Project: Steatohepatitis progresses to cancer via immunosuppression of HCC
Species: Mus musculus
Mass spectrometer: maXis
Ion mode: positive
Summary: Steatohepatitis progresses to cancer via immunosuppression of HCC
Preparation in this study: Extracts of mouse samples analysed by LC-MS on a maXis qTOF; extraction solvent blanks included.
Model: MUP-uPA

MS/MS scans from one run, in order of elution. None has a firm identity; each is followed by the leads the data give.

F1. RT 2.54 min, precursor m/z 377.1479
> 84.0801 ... 4 [C5H10N+]
> 86.0956 ... 28 [C5H12N+]
> 110.0724 ... 6 [C5H8N3+]
> 120.0810 ... 13 [C8H10N+]
> 129.1025 ... 6 [C6H13N2O+]
> 136.0752 ... 4 [C8H10NO+]
> 147.1120 ... 3 [C6H15N2O2+]
> 166.0870 ... 6 [C9H12NO2+]
> 169.0983 ... 3 [C8H13N2O2+]
> 171.1114 ... 5
> 172.0882 ... 13 [C10H10N3+]
> 173.1306 ... 6
> 175.1210 ... 4
> 187.1093 ... 6 [C8H15N2O3+]
> 198.0675 ... 3 [C11H8N3O+]
> 199.1834 ... 7
> 214.1241 ... 4 [C14H16NO+]
> 214.1633 ... 4
> 215.1029 ... 4 [C9H15N2O4+]
> 215.1425 ... 3
> 216.0791 ... 4
> 229.1143 ... 4
> 229.1595 ... 7
> 243.0896 ... 38
> 244.0943 ... 4
> 244.1655 ... 4
> 245.0933 ... 3
> 247.0789 ... 3
> 258.1531 ... 3
> 263.1393 ... 3 [C14H19N2O3+]
> 279.1495 ... 3
> 281.1162 ... 4 [C13H17N2O5+ (loss of C4H4N2O)]
> 307.1815 ... 3
> 375.1388 ... 3
> 375.2149 ... 8
> 377.1476 ... 100 [C17H21N4O6+ precursor]
[M+H]+ of C17H20N4O6; best candidate, uncertain: Riboflavin, Cc1cc2nc3c(=O)[nH]c(=O)nc-3n(CC(O)C(O)C(O)CO)c2cc1C. Class: Pteridines and derivatives. (p = 0.58).
Ranked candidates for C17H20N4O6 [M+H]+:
  Riboflavin, Cc1cc2nc3c(=O)[nH]c(=O)nc-3n(CC(O)C(O)C(O)CO)c2cc1C (0.58)
  Cc1ccc2c(nc3c(=O)[nH]c(=O)nc-3n2CC(O)C(O)C(O)CO)c1C (0.03)
  other (0.39)

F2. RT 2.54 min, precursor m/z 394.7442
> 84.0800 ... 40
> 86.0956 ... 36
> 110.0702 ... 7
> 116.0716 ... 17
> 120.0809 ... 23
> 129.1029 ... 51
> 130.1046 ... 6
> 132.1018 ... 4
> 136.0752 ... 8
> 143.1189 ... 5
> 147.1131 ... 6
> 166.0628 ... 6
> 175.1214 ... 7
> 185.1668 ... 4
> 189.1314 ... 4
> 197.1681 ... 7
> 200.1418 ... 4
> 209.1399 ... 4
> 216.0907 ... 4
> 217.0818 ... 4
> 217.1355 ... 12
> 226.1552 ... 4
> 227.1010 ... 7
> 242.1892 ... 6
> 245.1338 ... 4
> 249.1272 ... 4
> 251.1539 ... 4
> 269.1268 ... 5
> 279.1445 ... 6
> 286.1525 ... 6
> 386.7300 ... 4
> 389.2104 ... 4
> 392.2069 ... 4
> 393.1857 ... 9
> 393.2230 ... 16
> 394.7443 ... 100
Small ions: 116.0716 C5H10NO2+, 86.0956 C5H12N+, 84.0800 C5H10N+. Often a marker: 86.0956 (leucine or isoleucine immonium), 84.0800 (lysine or pipecolate immonium); isomers are possible. No confident formula. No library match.

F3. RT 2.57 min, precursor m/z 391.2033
> 84.0778 ... 12
> 86.0954 ... 49 [C5H12N+]
> 104.0521 ... 8 [C4H10NS+]
> 110.0701 ... 8 [C5H8N3+]
> 116.0708 ... 19 [C5H10NO2+]
> 120.0814 ... 33 [C8H10N+]
> 127.0867 ... 31 [C6H11N2O+]
> 129.1032 ... 35 [C6H13N2O+]
> 132.1019 ... 11 [C6H14NO2+]
> 136.0763 ... 55 [C8H10NO+]
> 143.1180 ... 23 [C7H15N2O+]
> 147.1142 ... 8 [C6H15N2O2+]
> 171.1120 ... 18 [C8H15N2O2+]
> 175.0914 ... 42 [C7H15N2OS+]
> 175.1200 ... 9 [C6H15N4O2+]
> 189.1254 ... 34 [C8H17N2O3+]
> 201.1237 ... 9 [C9H17N2O3+]
> 203.0854 ... 35
> 219.1369 ... 24
> 227.1796 ... 8
> 229.1196 ... 22 [C10H17N2O4+]
> 229.1577 ... 100
> 230.1556 ... 9 [C15H20NO+]
> 233.0951 ... 8 [C9H17N2O3S+]
> 260.1077 ... 8 [C10H18N3O3S+]
> 261.0923 ... 11 [C10H17N2O4S+]
> 261.1269 ... 13
> 263.1382 ... 11
> 274.1180 ... 12
> 277.1198 ... 9
> 284.1999 ... 20 [C14H26N3O3+]
> 371.2370 ... 10
> 373.1824 ... 8
> 389.1902 ... 11
> 389.2399 ... 26
> 391.2016 ... 48 [C16H31N4O5S+ precursor]
Ion C16H31N4O5S+, likely [M+H]+ of C16H30N4O5S; structure open. (p = 0.76).
Ranked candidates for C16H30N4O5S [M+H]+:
  CCC(C)C(NC(=O)CNC(=O)C(CCSC)NC(=O)C(C)N)C(=O)O (in silico) (0.06)
  CCC(C)C(NC(=O)CNC(=O)C(CCSC)NC(=O)CCN)C(=O)O (0.06)
  other (0.88)

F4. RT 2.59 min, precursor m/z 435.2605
> 84.0796 ... 12 [C5H10N+]
> 86.0956 ... 63 [C5H12N+]
> 102.0552 ... 5 [C4H8NO2+]
> 110.0697 ... 6
> 120.0805 ... 17 [C8H10N+]
> 129.1016 ... 21 [C6H13N2O+]
> 132.1024 ... 6 [C6H14NO2+]
> 136.0791 ... 8
> 147.1127 ... 7 [C6H15N2O2+]
> 169.1367 ... 11
> 171.1155 ... 7
> 185.1669 ... 56 [C10H21N2O+]
> 186.1652 ... 12
> 187.1113 ... 9
> 189.1252 ... 10 [C8H17N2O3+]
> 199.1086 ... 14 [C9H15N2O3+]
> 204.1355 ... 12 [C8H18N3O3+]
> 213.1615 ... 45 [C11H21N2O2+]
> 214.1199 ... 7 [C9H16N3O3+]
> 214.1702 ... 9
> 215.1409 ... 12 [C10H19N2O3+]
> 217.1374 ... 12
> 227.1055 ... 17
> 227.1775 ... 7 [C12H23N2O2+]
> 245.1330 ... 10 [C19H17+]
> 283.1433 ... 5 [C12H19N4O4+]
> 318.1798 ... 12 [C17H24N3O3+]
> 329.1855 ... 100
> 329.6852 ... 28
> 340.1948 ... 9 [C21H26NO3+ (loss of CH9N3O2)]
> 344.2049 ... 8
> 426.7703 ... 7
> 431.2572 ... 6
> 433.2439 ... 18
> 433.7434 ... 10
> 435.2592 ... 28 [C22H35N4O5+ precursor]
Best ion formula, uncertain: C22H35N4O5+. This scan alone may not settle the call. (p = 0.76)

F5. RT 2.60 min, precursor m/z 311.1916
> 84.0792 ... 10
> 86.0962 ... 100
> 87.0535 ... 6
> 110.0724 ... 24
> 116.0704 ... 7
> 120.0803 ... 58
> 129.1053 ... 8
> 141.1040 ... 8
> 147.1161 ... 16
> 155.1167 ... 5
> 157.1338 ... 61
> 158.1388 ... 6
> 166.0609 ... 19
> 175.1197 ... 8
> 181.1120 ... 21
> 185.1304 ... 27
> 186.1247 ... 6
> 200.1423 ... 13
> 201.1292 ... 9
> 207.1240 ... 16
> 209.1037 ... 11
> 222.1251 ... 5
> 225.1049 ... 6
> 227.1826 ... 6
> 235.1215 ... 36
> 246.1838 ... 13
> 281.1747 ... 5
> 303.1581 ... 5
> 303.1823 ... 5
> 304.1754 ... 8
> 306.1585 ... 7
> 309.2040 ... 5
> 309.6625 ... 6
Small ions: 141.1040 C7H13N2O+, 116.0704 C5H10NO2+, 86.0962 C5H12N+. Often a marker: 86.0962 (leucine or isoleucine immonium); isomers are possible. No confident formula. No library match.

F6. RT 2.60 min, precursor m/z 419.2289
> 86.0961 ... 43 [C5H12N+]
> 102.0544 ... 8 [C4H8NO2+]
> 116.0707 ... 7 [C5H10NO2+]
> 120.0815 ... 27 [C8H10N+]
> 129.1031 ... 19 [C6H13N2O+]
> 136.0762 ... 13 [C8H10NO+]
> 143.1194 ... 7 [C7H15N2O+]
> 147.1142 ... 10 [C6H15N2O2+]
> 155.0807 ... 10 [C7H11N2O2+]
> 157.0987 ... 7 [C7H13N2O2+]
> 159.0917 ... 6 [C10H11N2+]
> 169.1351 ... 19 [C9H17N2O+]
> 171.1136 ... 8 [C8H15N2O2+]
> 173.1296 ... 8 [C8H17N2O2+]
> 175.1172 ... 12
> 183.1172 ... 8 [C14H15+]
> 187.1441 ... 6 [C9H19N2O2+]
> 197.1308 ... 15 [C10H17N2O2+]
> 201.1251 ... 8 [C9H17N2O3+]
> 203.1394 ... 9 [C9H19N2O3+]
> 215.1396 ... 10 [C10H19N2O3+]
> 217.0825 ... 9 [C8H13N2O5+]
> 217.1369 ... 10
> 237.1277 ... 6 [C17H17O+]
> 245.1279 ... 8
> 247.1333 ... 6 [C15H19O3+]
> 261.1507 ... 6 [C16H21O3+]
> 268.1663 ... 7 [C13H22N3O3+]
> 272.1598 ... 23 [C12H22N3O4+]
> 293.1744 ... 8
> 408.2235 ... 10
> 413.2094 ... 8
> 416.7371 ... 8
> 417.2281 ... 33
> 417.2726 ... 16
> 419.2280 ... 100 [C21H31N4O5+ precursor]
Ion C21H31N4O5+, likely [M+H]+ of C21H30N4O5; structure open. (p = 0.80).
Ranked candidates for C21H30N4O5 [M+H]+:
  CC(C)C(NC(=O)C1CCCN1C(=O)C(N)Cc1ccccc1)C(=O)NCC(=O)O (in silico) (0.13)
  other (0.87)

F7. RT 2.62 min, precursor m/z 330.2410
> 86.0964 ... 100 [C5H12N+]
> 104.0514 ... 11 [C7H6N+]
> 110.0712 ... 27 [C5H8N3+]
> 116.0710 ... 47 [C5H10NO2+]
> 120.0823 ... 46 [C8H10N+]
> 129.1034 ... 39 [C6H13N2O+]
> 130.0944 ... 11
> 132.1032 ... 27 [C6H14NO2+]
> 136.0764 ... 26 [C8H10NO+]
> 159.0934 ... 14 [C10H11N2+]
> 171.0816 ... 11 [C12H11O+]
> 171.1135 ... 13 [C8H15N2O2+]
> 171.1500 ... 64 [C9H19N2O+]
> 173.1304 ... 91 [C8H17N2O2+]
> 174.1335 ... 14
> 175.1201 ... 12
> 183.1208 ... 15
> 185.1288 ... 13 [C9H17N2O2+]
> 185.1655 ... 21 [C10H21N2O+]
> 199.1457 ... 47 [C10H19N2O2+]
> 199.1861 ... 11
> 200.1368 ... 13
> 201.1238 ... 95 [C9H17N2O3+]
> 213.1626 ... 54 [C11H21N2O2+]
> 215.1387 ... 11 [C10H19N2O3+]
> 229.1576 ... 98
> 230.1608 ... 15
> 231.1713 ... 13 [C11H23N2O3+ (loss of C5H9NO)]
> 269.1677 ... 11
> 311.1644 ... 37
> 311.2017 ... 37
> 312.2018 ... 14
> 328.1455 ... 20
> 328.1840 ... 30
> 328.2264 ... 93
> 330.2390 ... 37 [C16H32N3O4+ precursor]
Ion C16H32N3O4+, likely [M+H]+ of C16H31N3O4; structure open. This scan alone may not settle the call. (p = 0.92)

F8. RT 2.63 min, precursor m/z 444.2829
> 84.0804 ... 13 [C5H10N+]
> 86.0962 ... 100 [C5H12N+]
> 87.1009 ... 15
> 88.0395 ... 14 [C3H6NO2+]
> 120.0805 ... 26 [C8H10N+]
> 129.1028 ... 43 [C6H13N2O+]
> 131.1166 ... 14
> 136.0761 ... 32 [C8H10NO+]
> 141.1047 ... 14
> 143.1189 ... 18 [C7H15N2O+]
> 183.1501 ... 13 [C10H19N2O+]
> 197.1316 ... 19 [C15H17+]
> 200.1026 ... 13 [C8H14N3O3+]
> 200.1387 ... 15 [C9H18N3O2+]
> 203.1395 ... 51 [C9H19N2O3+]
> 213.1587 ... 13
> 215.1407 ... 56 [C10H19N2O3+]
> 225.1238 ... 19 [C11H17N2O3+]
> 228.1347 ... 25 [C10H18N3O3+]
> 229.1567 ... 40 [C11H21N2O3+]
> 230.0782 ... 32 [C8H12N3O5+]
> 242.1519 ... 67 [C11H20N3O3+]
> 243.1372 ... 45
> 299.1731 ... 15 [C13H23N4O4+]
> 314.1735 ... 14
> 327.2053 ... 23 [C15H27N4O4+]
> 355.2346 ... 27 [C17H31N4O4+ (loss of C3H7NO2)]
> 427.2553 ... 19 [C20H35N4O6+ (loss of NH3)]
> 428.2740 ... 41
> 436.9160 ... 17
> 437.2453 ... 14
> 441.7384 ... 20
> 441.7755 ... 16
> 442.2362 ... 29
> 442.2663 ... 30
> 444.2819 ... 75 [C20H38N5O6+ precursor]
Best ion formula, uncertain: C20H38N5O6+. (p = 0.50)

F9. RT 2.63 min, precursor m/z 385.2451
> 84.0785 ... 6
> 86.0957 ... 49 [C5H12N+]
> 116.0707 ... 8 [C5H10NO2+]
> 120.0811 ... 17 [C8H10N+]
> 126.0555 ... 7 [C6H8NO2+]
> 127.0879 ... 9 [C6H11N2O+]
> 129.0669 ... 6 [C5H9N2O2+]
> 129.1027 ... 19 [C6H13N2O+]
> 136.0746 ... 12
> 141.1031 ... 6 [C7H13N2O+]
> 143.1177 ... 9 [C7H15N2O+]
> 147.1123 ... 7 [C6H15N2O2+]
> 157.0943 ... 7
> 157.1334 ... 12 [C8H17N2O+]
> 159.0948 ... 9
> 169.1354 ... 16 [C9H17N2O+]
> 171.1135 ... 8 [C8H15N2O2+]
> 171.1498 ... 6 [C9H19N2O+]
> 185.1318 ... 6 [C14H17+]
> 186.1288 ... 7 [C13H16N+]
> 187.1450 ... 7 [C9H19N2O2+]
> 197.0895 ... 6 [C4H13N4O5+]
> 197.1307 ... 7 [C10H17N2O2+]
> 213.1203 ... 7 [C5H17N4O5+]
> 214.1244 ... 12
> 215.1400 ... 44 [C10H19N2O3+]
> 229.1561 ... 100 [C11H21N2O3+]
> 230.1593 ... 17
> 233.1501 ... 5 [C10H21N2O4+]
> 244.1702 ... 6 [C16H22NO+]
> 268.1715 ... 7
> 298.2160 ... 6
> 382.7173 ... 6
> 382.8766 ... 7
> 383.2086 ... 8
> 385.2430 ... 14 [C18H33N4O5+ precursor]
Ion C18H33N4O5+, likely [M+H]+ of C18H32N4O5; structure open. (p = 0.89)

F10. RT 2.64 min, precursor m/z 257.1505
> 75.0238 ... 8
> 84.0426 ... 7
> 84.0816 ... 11 [C5H10N+]
> 86.0788 ... 9
> 86.0966 ... 37 [C5H12N+]
> 87.0993 ... 8
> 98.0595 ... 60 [C5H8NO+]
> 102.0346 ... 18 [C7H4N+]
> 104.0547 ... 16
> 110.0721 ... 7
> 120.0819 ... 9 [C8H10N+]
> 121.1038 ... 8
> 123.0243 ... 10
> 126.0562 ... 75 [C6H8NO2+]
> 130.0640 ... 7 [C9H8N+]
> 130.0914 ... 9
> 139.1146 ... 11
> 154.0338 ... 7
> 154.1240 ... 11 [C9H16NO+]
> 158.0927 ... 10
> 161.1095 ... 10 [C10H13N2+ (loss of C2H8O4)]
> 194.1227 ... 10
> 208.0907 ... 7
> 211.1473 ... 100
> 226.1875 ... 7
> 228.1296 ... 10
> 239.1435 ... 39
> 240.1308 ... 9
> 241.1335 ... 23
> 242.1215 ... 8
> 243.0278 ... 9
> 243.1154 ... 13
> 243.1696 ... 9
> 247.1416 ... 21
> 252.0387 ... 11
> 257.1505 ... 57 [C12H21N2O4+ precursor]
Ion C12H21N2O4+, likely [M+H]+ of C12H20N2O4; structure open. Class: Carboxylic acids and derivatives. (p = 0.83)

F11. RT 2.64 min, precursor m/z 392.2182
> 84.0796 ... 14 [C5H10N+]
> 86.0954 ... 45 [C5H12N+]
> 104.0523 ... 16
> 116.0705 ... 23 [C5H10NO2+]
> 119.0492 ... 10 [C8H7O+]
> 120.0809 ... 51 [C8H10N+]
> 129.1027 ... 34 [C6H13N2O+]
> 130.0842 ... 10
> 136.0768 ... 70 [C8H10NO+]
> 143.1192 ... 15 [C7H15N2O+]
> 147.1121 ... 12 [C6H15N2O2+]
> 169.1340 ... 17 [C9H17N2O+]
> 170.0606 ... 16 [C11H8NO+]
> 171.1179 ... 9 [C13H15+]
> 175.1209 ... 14
> 187.0726 ... 10 [C7H11N2O4+]
> 188.0817 ... 11 [C10H10N3O+]
> 197.1275 ... 10 [C10H17N2O2+]
> 201.1222 ... 24 [C9H17N2O3+]
> 228.1320 ... 10
> 229.1197 ... 36 [C10H17N2O4+]
> 229.1574 ... 81
> 233.0985 ... 22 [C17H13O+]
> 233.1288 ... 23 [C13H17N2O2+]
> 242.1872 ... 12 [C12H24N3O2+]
> 244.1686 ... 15
> 246.1155 ... 11
> 249.1562 ... 9
> 261.0924 ... 19
> 261.1213 ... 11
> 276.1320 ... 12
> 277.1198 ... 19 [C14H17N2O4+]
> 389.7122 ... 9
> 390.2207 ... 15
> 390.7109 ... 36
> 392.2185 ... 100 [C20H30N3O5+ precursor]
Ion C20H30N3O5+, likely [M+H]+ of C20H29N3O5; structure open. This scan alone may not settle the call. (p = 0.74).
Ranked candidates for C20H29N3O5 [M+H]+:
  Tyr-Pro-Ile, CCC(C)C(NC(=O)C1CCCN1C(=O)C(N)Cc1ccc(O)cc1)C(=O)O (0.06)
  Tyr-Pro-Leu, CC(C)CC(NC(=O)C1CCCN1C(=O)C(N)Cc1ccc(O)cc1)C(=O)O (0.05)
  other (0.89)

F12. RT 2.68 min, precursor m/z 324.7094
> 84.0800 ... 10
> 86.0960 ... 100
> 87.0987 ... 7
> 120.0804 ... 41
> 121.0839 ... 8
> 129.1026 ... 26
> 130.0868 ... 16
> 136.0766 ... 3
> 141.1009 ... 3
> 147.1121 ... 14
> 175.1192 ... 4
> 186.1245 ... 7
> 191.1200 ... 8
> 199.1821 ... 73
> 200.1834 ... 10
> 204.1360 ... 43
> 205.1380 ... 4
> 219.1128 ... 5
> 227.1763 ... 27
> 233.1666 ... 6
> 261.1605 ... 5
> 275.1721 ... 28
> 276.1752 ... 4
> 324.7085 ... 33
Small ions: 86.0960 C5H12N+, 84.0800 C5H10N+. Often a marker: 86.0960 (leucine or isoleucine immonium); isomers are possible. No confident formula. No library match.

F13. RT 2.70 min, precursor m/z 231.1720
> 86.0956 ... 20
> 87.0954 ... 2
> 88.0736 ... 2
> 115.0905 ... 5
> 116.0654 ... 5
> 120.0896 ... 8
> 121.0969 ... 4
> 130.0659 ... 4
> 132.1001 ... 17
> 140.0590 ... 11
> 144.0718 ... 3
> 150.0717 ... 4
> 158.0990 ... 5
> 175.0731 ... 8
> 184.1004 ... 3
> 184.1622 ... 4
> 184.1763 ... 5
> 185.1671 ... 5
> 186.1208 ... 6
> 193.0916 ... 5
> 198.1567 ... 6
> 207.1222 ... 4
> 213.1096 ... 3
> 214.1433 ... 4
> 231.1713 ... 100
Best ion formula, uncertain: C11H23N2O3+.

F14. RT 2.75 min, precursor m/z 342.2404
> 86.0957 ... 21 [C5H12N+]
> 104.0547 ... 4
> 116.0717 ... 5 [C5H10NO2+]
> 120.0815 ... 30 [C8H10N+]
> 129.1037 ... 4
> 136.0779 ... 4
> 157.1007 ... 4 [C12H13+]
> 173.0945 ... 3
> 173.1317 ... 8 [C13H17+]
> 183.1524 ... 8
> 201.1248 ... 5 [C9H17N2O3+]
> 211.1462 ... 11 [C11H19N2O2+]
> 226.1630 ... 3
> 228.1740 ... 5
> 229.1564 ... 100 [C11H21N2O3+]
> 230.1592 ... 9
> 231.1120 ... 3
> 245.1294 ... 5
> 272.1764 ... 3
> 288.2032 ... 3
> 340.1907 ... 7
> 340.2221 ... 6
> 342.2426 ... 76 [C17H32N3O4+ precursor]
[M+H]+ of C17H31N3O4; probably diprotin A, CCC(C)C(N)C(=O)N1CCCC1C(=O)NC(C(=O)O)C(C)CC or a near isomer. Class: Carboxylic acids and derivatives. (p = 0.88).
Ranked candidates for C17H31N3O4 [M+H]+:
  diprotin A, CCC(C)C(N)C(=O)N1CCCC1C(=O)NC(C(=O)O)C(C)CC (0.31)
  Leu-Pro-Ile, CCC(C)C(NC(=O)C1CCCN1C(=O)C(N)CC(C)C)C(=O)O (0.06)
  Ile-Pro-Leu, CCC(C)C(N)C(=O)N1CCCC1C(=O)NC(CC(C)C)C(=O)O (0.04)
  Leu-Pro-Leu, CC(C)CC(N)C(=O)N1CCCC1C(=O)NC(CC(C)C)C(=O)O (0.03)
  other (0.56)

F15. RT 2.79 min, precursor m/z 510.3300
> 86.0957 ... 80 [C5H12N+]
> 116.0718 ... 47 [C5H10NO2+]
> 120.0814 ... 33 [C8H10N+]
> 129.1027 ... 14 [C6H13N2O+]
> 136.0758 ... 97 [C8H10NO+]
> 143.1191 ... 19 [C7H15N2O+]
> 147.1146 ... 15 [C6H15N2O2+]
> 169.1354 ... 55 [C9H17N2O+]
> 171.1127 ... 24 [C8H15N2O2+]
> 171.1476 ... 15
> 175.1196 ... 23 [C6H15N4O2+]
> 183.1129 ... 15 [C9H15N2O2+]
> 183.1497 ... 16 [C10H19N2O+]
> 187.1101 ... 27 [C8H15N2O3+]
> 197.1308 ... 83 [C10H17N2O2+]
> 199.1425 ... 24
> 203.1042 ... 15 [C8H15N2O4+]
> 215.1393 ... 33 [C10H19N2O3+]
> 228.1346 ... 19 [C10H18N3O3+]
> 229.1552 ... 30 [C11H21N2O3+]
> 312.1938 ... 100 [C15H26N3O4+]
> 342.7099 ... 35
> 343.2131 ... 19 [C18H31O6+]
> 395.2697 ... 61
> 401.7317 ... 14
> 424.2397 ... 21
> 428.2640 ... 36
> 501.2582 ... 16
> 507.2645 ... 16
> 507.7599 ... 16
> 507.7928 ... 19
> 507.9408 ... 22
> 508.2734 ... 50
> 508.6022 ... 18
> 508.7770 ... 35
> 510.3318 ... 99 [C25H44N5O6+ precursor]
Tentatively CC(C)C(N)C(=O)NC(C(=O)N1CCCC1C(=O)NC(C(=O)N1CCCC1C(=O)O)C(C)C)C(C)C or a related isomer (C25H43N5O6, [M+H]+). This scan alone may not settle the call. (p = 0.50).
Ranked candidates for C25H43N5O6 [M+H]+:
  CC(C)C(N)C(=O)NC(C(=O)N1CCCC1C(=O)NC(C(=O)N1CCCC1C(=O)O)C(C)C)C(C)C (0.33)
  CC(C)C(N)C(=O)NC(C(=O)NC(C(=O)N1CCCC1C(=O)N1CCCC1C(=O)O)C(C)C)C(C)C (0.05)
  other (0.62)
